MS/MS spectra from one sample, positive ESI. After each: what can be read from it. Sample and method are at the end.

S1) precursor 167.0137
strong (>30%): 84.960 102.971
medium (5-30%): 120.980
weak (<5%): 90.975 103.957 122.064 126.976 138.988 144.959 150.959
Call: Reads as inorganic or metal-containing ion. Eluted at 551 s.

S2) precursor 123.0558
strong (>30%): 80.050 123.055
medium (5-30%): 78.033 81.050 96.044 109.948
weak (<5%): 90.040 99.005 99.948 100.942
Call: Likely Nicotinamide, NC(=O)c1cccnc1 (C6H6N2O, [M+H]+). A better scan would help confirm this. Eluted at 555 s.
Possible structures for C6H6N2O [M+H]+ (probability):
88% Nicotinamide, NC(=O)c1cccnc1
12% none of these
Assigned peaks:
123.055 C6H7N2O+ precursor
96.044 C5H6NO+ (HCN lost)
80.050 C5H6N+ (HNCO lost)
78.033 C5H4N+ (CH3NO lost)

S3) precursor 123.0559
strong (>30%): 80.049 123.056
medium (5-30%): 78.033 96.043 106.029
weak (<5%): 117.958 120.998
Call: Likely Nicotinamide, NC(=O)c1cccnc1 (C6H6N2O, [M+H]+). Likely class: Pyridines and derivatives. Eluted at 559 s.
Possible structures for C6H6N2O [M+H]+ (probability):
89% Nicotinamide, NC(=O)c1cccnc1
11% none of these
Assigned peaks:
123.056 C6H7N2O+ precursor
106.029 C6H4NO+ (NH3 lost)
96.043 C5H6NO+ (HCN lost)
80.049 C5H6N+ (HNCO lost)
78.033 C5H4N+ (CH3NO lost)

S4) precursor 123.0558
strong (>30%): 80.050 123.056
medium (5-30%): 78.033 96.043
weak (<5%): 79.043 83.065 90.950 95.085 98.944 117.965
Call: Likely Nicotinamide, NC(=O)c1cccnc1 (C6H6N2O, [M+H]+). Likely class: Pyridines and derivatives. A better scan would help confirm this. Eluted at 560 s.
Possible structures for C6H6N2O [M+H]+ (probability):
85% Nicotinamide, NC(=O)c1cccnc1
15% none of these
Assigned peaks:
123.056 C6H7N2O+ precursor
96.043 C5H6NO+ (HCN lost)
80.050 C5H6N+ (HNCO lost)
78.033 C5H4N+ (CH3NO lost)

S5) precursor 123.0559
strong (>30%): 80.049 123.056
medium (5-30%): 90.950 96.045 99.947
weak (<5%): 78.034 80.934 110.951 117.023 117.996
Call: Likely Nicotinamide, NC(=O)c1cccnc1 (C6H6N2O, [M+H]+). Likely class: Pyridines and derivatives. A better scan would help confirm this. Eluted at 561 s.
Possible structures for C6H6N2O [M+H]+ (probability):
85% Nicotinamide, NC(=O)c1cccnc1
15% none of these
Assigned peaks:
123.056 C6H7N2O+ precursor
96.045 C5H6NO+ (HCN lost)
80.049 C5H6N+ (HNCO lost)
78.034 C5H4N+ (CH3NO lost)

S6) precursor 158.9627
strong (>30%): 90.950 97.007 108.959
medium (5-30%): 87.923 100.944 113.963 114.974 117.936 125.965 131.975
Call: Reads as inorganic or metal-containing ion. Eluted at 563 s.

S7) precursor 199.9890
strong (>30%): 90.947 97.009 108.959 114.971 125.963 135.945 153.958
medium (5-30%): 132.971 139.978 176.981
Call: Reads as inorganic or metal-containing ion. A better scan would help confirm this. Eluted at 567 s.

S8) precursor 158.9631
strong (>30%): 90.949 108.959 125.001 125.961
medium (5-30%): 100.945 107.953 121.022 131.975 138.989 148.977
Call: Reads as inorganic or metal-containing ion. Eluted at 567 s.

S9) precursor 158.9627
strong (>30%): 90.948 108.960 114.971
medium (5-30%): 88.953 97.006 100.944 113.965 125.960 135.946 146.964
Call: Reads as inorganic or metal-containing ion. Eluted at 569 s.

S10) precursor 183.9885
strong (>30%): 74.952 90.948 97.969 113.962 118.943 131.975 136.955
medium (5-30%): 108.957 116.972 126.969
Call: Reads as inorganic or metal-containing ion. Eluted at 573 s.

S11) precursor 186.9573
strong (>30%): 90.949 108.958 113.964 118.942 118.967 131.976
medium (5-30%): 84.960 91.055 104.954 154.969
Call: Reads as inorganic or metal-containing ion. Eluted at 578 s.

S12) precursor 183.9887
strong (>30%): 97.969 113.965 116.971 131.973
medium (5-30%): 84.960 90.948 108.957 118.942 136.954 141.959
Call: Reads as inorganic or metal-containing ion. Eluted at 579 s.

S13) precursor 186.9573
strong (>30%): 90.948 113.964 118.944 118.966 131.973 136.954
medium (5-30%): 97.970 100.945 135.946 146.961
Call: Reads as inorganic or metal-containing ion. Eluted at 580 s.

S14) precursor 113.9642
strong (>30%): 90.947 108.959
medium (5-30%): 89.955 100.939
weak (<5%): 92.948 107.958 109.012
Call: Reads as inorganic or metal-containing ion. Eluted at 580 s.

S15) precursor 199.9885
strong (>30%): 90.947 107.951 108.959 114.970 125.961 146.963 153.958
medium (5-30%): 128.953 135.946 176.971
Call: Reads as inorganic or metal-containing ion. A better scan would help confirm this. Eluted at 580 s.

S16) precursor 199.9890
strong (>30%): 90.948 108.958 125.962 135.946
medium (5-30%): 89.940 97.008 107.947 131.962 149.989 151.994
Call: Reads as inorganic or metal-containing ion. A better scan would help confirm this. Eluted at 581 s.

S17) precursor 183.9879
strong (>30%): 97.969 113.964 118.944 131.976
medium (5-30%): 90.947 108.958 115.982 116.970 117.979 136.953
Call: Reads as inorganic or metal-containing ion. Eluted at 582 s.

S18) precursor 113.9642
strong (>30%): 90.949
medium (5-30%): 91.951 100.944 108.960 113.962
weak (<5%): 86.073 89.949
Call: Probably not a sample metabolite as such: iron adduct ion, FeC2H4NO+. Eluted at 582 s.

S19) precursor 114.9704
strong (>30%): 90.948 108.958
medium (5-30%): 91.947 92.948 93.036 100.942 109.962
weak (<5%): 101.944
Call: Reads as inorganic or metal-containing ion. A better scan would help confirm this. Eluted at 582 s.

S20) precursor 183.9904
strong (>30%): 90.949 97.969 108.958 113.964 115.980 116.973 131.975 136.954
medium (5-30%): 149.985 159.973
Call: Reads as inorganic or metal-containing ion. Eluted at 583 s.

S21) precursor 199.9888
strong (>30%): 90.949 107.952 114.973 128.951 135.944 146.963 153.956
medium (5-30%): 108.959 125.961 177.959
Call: Reads as inorganic or metal-containing ion. A better scan would help confirm this. Eluted at 583 s.

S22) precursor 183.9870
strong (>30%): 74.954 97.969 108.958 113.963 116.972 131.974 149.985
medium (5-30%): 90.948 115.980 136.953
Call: Reads as inorganic or metal-containing ion. Eluted at 584 s.

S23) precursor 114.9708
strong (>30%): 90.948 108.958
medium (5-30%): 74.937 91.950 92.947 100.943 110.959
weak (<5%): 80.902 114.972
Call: Reads as inorganic or metal-containing ion. Eluted at 585 s.

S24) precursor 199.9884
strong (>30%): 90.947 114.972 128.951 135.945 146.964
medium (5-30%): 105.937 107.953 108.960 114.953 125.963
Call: Reads as inorganic or metal-containing ion. Eluted at 585 s.

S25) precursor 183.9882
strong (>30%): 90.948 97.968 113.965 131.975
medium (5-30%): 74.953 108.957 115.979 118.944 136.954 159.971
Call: Reads as inorganic or metal-containing ion. Eluted at 586 s.

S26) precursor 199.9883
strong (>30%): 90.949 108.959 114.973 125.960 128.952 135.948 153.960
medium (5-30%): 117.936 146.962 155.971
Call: Reads as inorganic or metal-containing ion. A better scan would help confirm this. Eluted at 586 s.

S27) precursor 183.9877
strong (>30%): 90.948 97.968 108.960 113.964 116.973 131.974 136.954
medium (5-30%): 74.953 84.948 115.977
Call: Reads as inorganic or metal-containing ion. Eluted at 587 s.

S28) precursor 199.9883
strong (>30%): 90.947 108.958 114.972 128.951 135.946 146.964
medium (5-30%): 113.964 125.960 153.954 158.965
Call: Reads as inorganic or metal-containing ion. Eluted at 588 s.

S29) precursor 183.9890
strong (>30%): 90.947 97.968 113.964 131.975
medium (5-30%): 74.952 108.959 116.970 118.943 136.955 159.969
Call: Reads as inorganic or metal-containing ion. Eluted at 589 s.

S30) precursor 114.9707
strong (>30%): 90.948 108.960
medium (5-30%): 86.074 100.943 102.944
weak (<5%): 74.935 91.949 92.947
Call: Reads as inorganic or metal-containing ion. A better scan would help confirm this. Eluted at 589 s.

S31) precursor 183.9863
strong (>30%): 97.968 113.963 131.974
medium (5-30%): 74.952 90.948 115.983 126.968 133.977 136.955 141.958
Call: Reads as inorganic or metal-containing ion. Eluted at 590 s.

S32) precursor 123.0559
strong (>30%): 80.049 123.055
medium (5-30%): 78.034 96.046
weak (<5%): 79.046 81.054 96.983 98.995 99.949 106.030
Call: Likely Nicotinamide, NC(=O)c1cccnc1 (C6H6N2O, [M+H]+). Likely class: Pyridines and derivatives. A better scan would help confirm this. Eluted at 590 s.
Possible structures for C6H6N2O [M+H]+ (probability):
89% Nicotinamide, NC(=O)c1cccnc1
11% none of these
Assigned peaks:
123.055 C6H7N2O+ precursor
106.030 C6H4NO+ (NH3 lost)
96.046 C5H6NO+ (HCN lost)
80.049 C5H6N+ (HNCO lost)
78.034 C5H4N+ (CH3NO lost)

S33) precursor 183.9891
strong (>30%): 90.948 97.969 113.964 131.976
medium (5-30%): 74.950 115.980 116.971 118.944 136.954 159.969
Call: Reads as inorganic or metal-containing ion. Eluted at 591 s.

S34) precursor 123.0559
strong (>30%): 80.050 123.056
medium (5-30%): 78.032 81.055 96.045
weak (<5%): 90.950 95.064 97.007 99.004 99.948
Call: Likely Nicotinamide, NC(=O)c1cccnc1 (C6H6N2O, [M+H]+). Likely class: Pyridines and derivatives. A better scan would help confirm this. Eluted at 591 s.
Possible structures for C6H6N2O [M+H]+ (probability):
79% Nicotinamide, NC(=O)c1cccnc1
21% none of these
Assigned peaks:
123.056 C6H7N2O+ precursor
96.045 C5H6NO+ (HCN lost)
80.050 C5H6N+ (HNCO lost)
78.032 C5H4N+ (CH3NO lost)

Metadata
Source: Mus musculus
MS platform: maXis
Study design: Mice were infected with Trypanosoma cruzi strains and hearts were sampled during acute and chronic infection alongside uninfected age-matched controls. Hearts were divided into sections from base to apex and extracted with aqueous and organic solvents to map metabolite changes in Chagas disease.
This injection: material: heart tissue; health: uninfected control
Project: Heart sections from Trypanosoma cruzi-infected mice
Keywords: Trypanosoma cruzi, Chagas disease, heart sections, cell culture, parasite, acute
